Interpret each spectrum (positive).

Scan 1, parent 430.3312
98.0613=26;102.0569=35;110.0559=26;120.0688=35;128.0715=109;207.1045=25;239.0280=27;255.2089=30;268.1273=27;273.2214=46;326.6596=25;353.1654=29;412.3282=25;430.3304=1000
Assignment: Composition C27H44NO3+; not identified further. RT 3.8 min.

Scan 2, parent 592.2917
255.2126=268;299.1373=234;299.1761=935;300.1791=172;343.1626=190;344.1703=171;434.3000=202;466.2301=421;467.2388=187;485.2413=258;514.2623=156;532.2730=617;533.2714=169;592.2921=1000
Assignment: Composition C29H47NNaO8S+; not identified further. This ion alone may not settle the call. RT 4.0 min.

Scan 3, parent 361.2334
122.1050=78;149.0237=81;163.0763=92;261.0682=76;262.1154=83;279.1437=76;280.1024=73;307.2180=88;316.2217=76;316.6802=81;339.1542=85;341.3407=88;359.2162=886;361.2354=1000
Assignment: Ion formula probably C20H34NaO4+. This scan alone may not settle the call. RT 4.6 min.

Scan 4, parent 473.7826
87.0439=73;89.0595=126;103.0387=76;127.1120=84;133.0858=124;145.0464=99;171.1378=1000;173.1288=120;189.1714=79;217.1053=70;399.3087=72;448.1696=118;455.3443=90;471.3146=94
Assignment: By mass alone: 173.1288 C8H17N2O2+, 171.1378 C10H19O2+, 133.0858 C6H13O3+, 127.1120 C8H15O+, 103.0387 C4H7O3+, 89.0595 C4H9O2+, 87.0439 C4H7O2+. RT 5.1 min.

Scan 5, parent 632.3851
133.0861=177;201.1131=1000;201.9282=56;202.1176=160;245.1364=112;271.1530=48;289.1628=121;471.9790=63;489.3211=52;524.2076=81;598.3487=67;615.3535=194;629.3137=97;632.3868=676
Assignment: C28H58NO14+; most likely C28H54O14 as [M+NH4]+. No structure assigned. This scan alone may not settle the call. RT 3.7 min.
Annotated peaks: 133.0861 = C6H13O3+ | 201.1131 = C10H17O4+ | 632.3868 = precursor
Candidates for C28H54O14 [M+NH4]+, with the chance of each: O=C(CCCCCCC(=O)OCCOCCOCCOCCOCCO)OCCOCCOCCOCCOCCO (in silico) 0.12 | O=C(O)CCCCCCC(=O)OCCOCCOCCOCCOCCOCCOCCOCCOCCOCCO (in silico) 0.05 | none of these 0.83

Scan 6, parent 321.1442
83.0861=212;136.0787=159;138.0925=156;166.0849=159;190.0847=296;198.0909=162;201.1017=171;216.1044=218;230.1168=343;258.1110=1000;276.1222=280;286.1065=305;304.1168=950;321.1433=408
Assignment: Ion formula probably C16H21N2O5+. RT 3.5 min.

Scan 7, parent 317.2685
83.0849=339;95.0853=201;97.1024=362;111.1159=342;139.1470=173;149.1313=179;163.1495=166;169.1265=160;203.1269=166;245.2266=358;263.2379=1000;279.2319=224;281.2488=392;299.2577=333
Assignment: Composition C18H37O4+; not identified further. This scan alone may not settle the call. RT 5.5 min.

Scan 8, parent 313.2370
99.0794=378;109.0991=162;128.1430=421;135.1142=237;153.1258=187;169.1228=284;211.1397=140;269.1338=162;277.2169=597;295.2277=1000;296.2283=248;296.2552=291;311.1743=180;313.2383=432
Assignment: C18H33O4+; most likely C18H32O4 as [M+H]+. No structure assigned. RT 4.5 min.

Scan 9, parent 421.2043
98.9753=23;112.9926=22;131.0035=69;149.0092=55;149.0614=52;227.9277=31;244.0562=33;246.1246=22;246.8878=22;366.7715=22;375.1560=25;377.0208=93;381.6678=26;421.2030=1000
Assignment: Ion formula probably C17H34NaO10+. This ion alone may not settle the call. RT 2.8 min.

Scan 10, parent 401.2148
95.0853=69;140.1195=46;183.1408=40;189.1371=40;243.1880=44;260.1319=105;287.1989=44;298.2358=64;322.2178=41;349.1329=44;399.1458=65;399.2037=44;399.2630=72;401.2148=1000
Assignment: By mass alone: 95.0853 C7H11+. RT 3.9 min.

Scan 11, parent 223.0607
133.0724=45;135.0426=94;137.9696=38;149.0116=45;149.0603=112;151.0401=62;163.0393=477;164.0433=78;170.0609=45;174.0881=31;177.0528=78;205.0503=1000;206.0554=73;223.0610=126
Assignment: Ion formula probably C11H11O5+. This scan alone may not settle the call. RT 4.0 min.
Annotated peaks: 149.0603 = C9H9O2+ (loss of C2H2O3) | 151.0401 = C8H7O3+ (loss of C3H4O2) | 163.0393 = C9H7O3+ (loss of C2H4O2) | 205.0503 = C11H9O4+ (loss of H2O) | 223.0610 = precursor
Candidates for C11H10O5 [M+H]+, with the chance of each: 2-(5-methoxy-3-oxo-1H-2-benzofuran-1-yl)acetic acid, COc1ccc2c(c1)C(=O)OC2CC(=O)O 0.15 | 2-(6-methoxy-3-oxo-1H-2-benzofuran-1-yl)acetic acid, COc1ccc2c(c1)C(CC(=O)O)OC2=O 0.03 | none of these 0.82

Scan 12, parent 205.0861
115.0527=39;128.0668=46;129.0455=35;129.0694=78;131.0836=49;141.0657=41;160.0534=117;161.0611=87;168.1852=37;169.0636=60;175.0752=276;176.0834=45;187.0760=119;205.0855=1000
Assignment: Composition C12H13O3+; not identified further. RT 2.9 min.

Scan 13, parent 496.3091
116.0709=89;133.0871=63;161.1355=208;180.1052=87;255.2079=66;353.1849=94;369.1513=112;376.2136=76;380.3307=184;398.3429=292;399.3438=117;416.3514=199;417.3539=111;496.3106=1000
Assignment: Composition C27H46NO5S+; not identified further. RT 3.9 min.

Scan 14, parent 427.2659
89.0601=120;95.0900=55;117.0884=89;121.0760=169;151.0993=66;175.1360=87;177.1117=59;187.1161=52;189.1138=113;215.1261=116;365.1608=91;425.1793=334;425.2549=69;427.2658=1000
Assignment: By mass alone: 121.0760 C7H9N2+, 89.0601 C4H9O2+. RT 4.1 min.

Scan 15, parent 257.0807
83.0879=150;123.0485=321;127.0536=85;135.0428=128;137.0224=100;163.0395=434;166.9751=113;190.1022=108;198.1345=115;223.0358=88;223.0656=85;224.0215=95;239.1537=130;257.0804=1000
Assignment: [M+H]+ of C15H12O4; probably Dihydrodaidzein, O=C1c2ccc(O)cc2OCC1c1ccc(O)cc1 or a near isomer. RT 3.5 min.

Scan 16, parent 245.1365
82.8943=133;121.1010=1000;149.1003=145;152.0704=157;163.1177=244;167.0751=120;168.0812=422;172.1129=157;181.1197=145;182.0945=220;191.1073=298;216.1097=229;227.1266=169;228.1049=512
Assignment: Mass differences fit H2O to 227.1266, CH2O2 + H2O to 181.1197. By mass alone: 121.1010 C9H13+. RT 2.7 min.

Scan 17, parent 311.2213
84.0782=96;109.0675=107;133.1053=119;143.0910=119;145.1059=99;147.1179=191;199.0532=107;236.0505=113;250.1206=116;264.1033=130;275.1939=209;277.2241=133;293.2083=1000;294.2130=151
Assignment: Ion formula probably C18H31O4+. RT 4.1 min.

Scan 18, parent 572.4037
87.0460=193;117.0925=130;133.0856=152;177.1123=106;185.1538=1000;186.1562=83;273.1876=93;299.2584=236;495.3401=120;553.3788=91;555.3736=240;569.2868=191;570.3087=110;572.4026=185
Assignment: By mass alone: 133.0856 C6H13O3+. RT 5.3 min.

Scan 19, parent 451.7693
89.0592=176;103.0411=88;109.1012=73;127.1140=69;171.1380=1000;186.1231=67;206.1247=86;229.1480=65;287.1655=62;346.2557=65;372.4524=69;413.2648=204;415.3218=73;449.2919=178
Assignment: By mass alone: 171.1380 C10H19O2+, 109.1012 C8H13+. RT 5.1 min.

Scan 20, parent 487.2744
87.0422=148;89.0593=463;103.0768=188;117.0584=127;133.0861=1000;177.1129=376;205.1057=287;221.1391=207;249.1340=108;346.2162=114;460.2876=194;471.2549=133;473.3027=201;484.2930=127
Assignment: Ion formula probably C21H43O12+. RT 3.0 min.
Annotated peaks: 89.0593 = C4H9O2+ | 133.0861 = C6H13O3+ | 177.1129 = C8H17O4+ | 221.1391 = C10H21O5+ | 249.1340 = C11H21O6+
Candidates for C21H42O12 [M+H]+, with the chance of each: O=C(O)CCOCCOCCOCCOCCOCCOCCOCCOCCOCCO 0.14 | C1COCCOCOCCOCCOCCOCOCCOCCOCOCCOCCO1 0.04 | none of these 0.82

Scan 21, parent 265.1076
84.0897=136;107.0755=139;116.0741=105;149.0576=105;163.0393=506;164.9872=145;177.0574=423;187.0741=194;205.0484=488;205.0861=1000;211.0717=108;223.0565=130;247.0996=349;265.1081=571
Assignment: Ion formula probably C14H17O5+. RT 2.9 min.

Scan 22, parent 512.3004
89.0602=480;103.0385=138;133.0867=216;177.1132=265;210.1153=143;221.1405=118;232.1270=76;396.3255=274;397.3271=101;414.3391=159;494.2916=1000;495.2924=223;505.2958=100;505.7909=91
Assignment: By mass alone: 89.0602 C4H9O2+. RT 3.5 min.

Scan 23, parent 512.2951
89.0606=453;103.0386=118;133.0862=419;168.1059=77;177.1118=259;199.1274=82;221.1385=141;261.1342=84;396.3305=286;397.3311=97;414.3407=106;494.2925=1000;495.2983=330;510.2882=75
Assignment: By mass alone: 133.0862 C6H13O3+, 103.0386 C4H7O3+. RT 3.5 min.

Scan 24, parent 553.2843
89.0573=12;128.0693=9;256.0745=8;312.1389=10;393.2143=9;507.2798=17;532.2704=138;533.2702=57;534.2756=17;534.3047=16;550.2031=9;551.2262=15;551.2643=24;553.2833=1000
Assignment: Ion formula probably C23H46NaO13+. This ion alone may not settle the call. RT 3.1 min.

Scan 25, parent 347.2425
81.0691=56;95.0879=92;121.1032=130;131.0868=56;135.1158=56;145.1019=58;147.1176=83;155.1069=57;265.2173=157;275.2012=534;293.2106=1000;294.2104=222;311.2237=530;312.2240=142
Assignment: C18H35O6+; most likely C18H34O6 as [M+H]+. No structure assigned. This scan alone may not settle the call. RT 4.1 min.
Annotated peaks: 81.0691 = C6H9+ | 145.1019 = C11H13+ | 147.1176 = C11H15+ | 155.1069 = C9H15O2+ | 265.2173 = C17H29O2+ (loss of CH6O4) | 275.2012 = C18H27O2+ (loss of H8O4) | 293.2106 = C18H29O3+ (loss of 3 H2O)
Candidates for C18H34O6 [M+H]+, with the chance of each: Phloionic acid, O=C(O)CCCCCCCC(O)C(O)CCCCCCCC(=O)O 0.32 | none of these 0.68

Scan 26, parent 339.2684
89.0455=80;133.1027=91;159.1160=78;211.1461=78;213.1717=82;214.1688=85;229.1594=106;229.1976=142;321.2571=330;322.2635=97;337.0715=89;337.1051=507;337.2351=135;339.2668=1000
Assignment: Composition C24H35O+; not identified further. This scan alone may not settle the call. RT 5.4 min.

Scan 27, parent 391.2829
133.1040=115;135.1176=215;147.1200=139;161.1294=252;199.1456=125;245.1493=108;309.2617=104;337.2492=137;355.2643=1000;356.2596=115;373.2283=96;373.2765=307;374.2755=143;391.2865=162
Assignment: Composition C24H39O4+; not identified further. This scan alone may not settle the call. RT 4.2 min.

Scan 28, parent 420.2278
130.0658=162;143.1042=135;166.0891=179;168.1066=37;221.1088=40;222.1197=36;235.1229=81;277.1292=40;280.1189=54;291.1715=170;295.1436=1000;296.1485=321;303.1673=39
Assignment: C25H30N3O3+; most likely C25H29N3O3 as [M+H]+. No structure assigned. This scan alone may not settle the call. RT 4.5 min.
Annotated peaks: 130.0658 = C9H8N+ | 235.1229 = C16H15N2+ | 291.1715 = C16H23N2O3+ | 295.1436 = C18H19N2O2+

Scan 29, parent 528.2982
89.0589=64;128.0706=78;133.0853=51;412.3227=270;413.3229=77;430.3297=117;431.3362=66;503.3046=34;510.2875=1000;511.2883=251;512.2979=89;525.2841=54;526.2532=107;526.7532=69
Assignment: C27H46NO7S+; most likely C27H45NO7S as [M+H]+. No structure assigned. This scan alone may not settle the call. RT 3.1 min.
Annotated peaks: 128.0706 = C6H10NO2+ | 510.2875 = C27H44NO6S+ (loss of H2O)

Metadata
Sample origin: Homo sapiens
MS platform: maXis
Study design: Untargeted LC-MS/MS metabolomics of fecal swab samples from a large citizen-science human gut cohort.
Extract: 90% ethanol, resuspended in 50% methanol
Material: feces
Clinical group: healthy
Study: AmericanGut3K dataset
Accession: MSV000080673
